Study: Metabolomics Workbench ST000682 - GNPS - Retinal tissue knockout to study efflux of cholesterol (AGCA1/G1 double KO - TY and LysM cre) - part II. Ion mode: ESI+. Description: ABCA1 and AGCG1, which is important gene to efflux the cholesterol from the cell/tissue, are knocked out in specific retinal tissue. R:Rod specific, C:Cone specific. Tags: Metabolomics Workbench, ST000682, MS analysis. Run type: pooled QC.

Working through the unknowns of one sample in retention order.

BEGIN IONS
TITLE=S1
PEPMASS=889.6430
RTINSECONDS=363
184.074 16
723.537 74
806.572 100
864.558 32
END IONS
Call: Best ion formula, uncertain: C51H90N2O8P+. Estimated probability 0.51.
Peak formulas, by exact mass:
- 806.572 C46H81NO8P+
- 184.074 C5H15NO4P+

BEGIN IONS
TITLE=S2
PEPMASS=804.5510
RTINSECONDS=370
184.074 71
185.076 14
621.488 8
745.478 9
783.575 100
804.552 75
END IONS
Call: The ion is C44H80NNaO8P+. This scan alone may not settle the call.

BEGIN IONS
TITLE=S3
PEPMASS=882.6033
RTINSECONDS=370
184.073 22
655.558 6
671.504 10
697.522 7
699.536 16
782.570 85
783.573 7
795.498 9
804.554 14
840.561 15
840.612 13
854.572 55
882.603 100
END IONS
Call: Tentatively the lipid PC 44:10 (C52H84NO8P, [M+H]+). Estimated probability 0.51.
Peak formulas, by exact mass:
- 882.603 C52H85NO8P+ precursor
- 854.572 C50H81NO8P+
- 804.554 C46H79NO8P+
- 795.498 C47H72O8P+
- 184.073 C5H15NO4P+

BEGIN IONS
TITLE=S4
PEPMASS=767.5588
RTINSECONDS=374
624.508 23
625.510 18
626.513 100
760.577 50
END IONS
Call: Best ion formula, uncertain: C42H81NaO8P+. This ion alone may not settle the call.

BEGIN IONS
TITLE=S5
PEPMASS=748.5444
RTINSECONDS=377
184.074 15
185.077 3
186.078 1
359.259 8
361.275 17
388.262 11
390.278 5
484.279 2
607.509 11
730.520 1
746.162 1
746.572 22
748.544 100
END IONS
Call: Best ion formula, uncertain: C40H79NO9P+. Estimated probability 0.56.
Peak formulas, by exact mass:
- 748.544 C40H79NO9P+ precursor
- 607.509 C34H72O6P+
- 361.275 C23H37O3+
- 359.259 C23H35O3+
- 184.074 C5H15NO4P+

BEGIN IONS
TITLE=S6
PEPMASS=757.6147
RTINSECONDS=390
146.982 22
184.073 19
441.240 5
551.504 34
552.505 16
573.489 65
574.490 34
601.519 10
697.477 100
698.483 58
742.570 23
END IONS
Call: Best ion formula, uncertain: C51H81O4+.

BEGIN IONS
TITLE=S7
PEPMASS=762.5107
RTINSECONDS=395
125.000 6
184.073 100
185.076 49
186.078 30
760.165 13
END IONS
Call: Best ion formula, uncertain: C41H74NNaO8P+. Class: Glycerophospholipids. Estimated probability 0.78.

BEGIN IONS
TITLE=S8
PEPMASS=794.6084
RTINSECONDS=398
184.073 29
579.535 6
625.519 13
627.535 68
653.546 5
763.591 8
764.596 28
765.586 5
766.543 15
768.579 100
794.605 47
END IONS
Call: Best ion formula, uncertain: C46H85NO7P+. Estimated probability 0.51.
Peak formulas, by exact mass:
- 794.605 C46H85NO7P+ precursor
- 765.586 C45H82O7P+
- 764.596 C45H83NO6P+
- 627.535 C41H71O4+
- 579.535 C37H71O4+
- 184.073 C5H15NO4P+
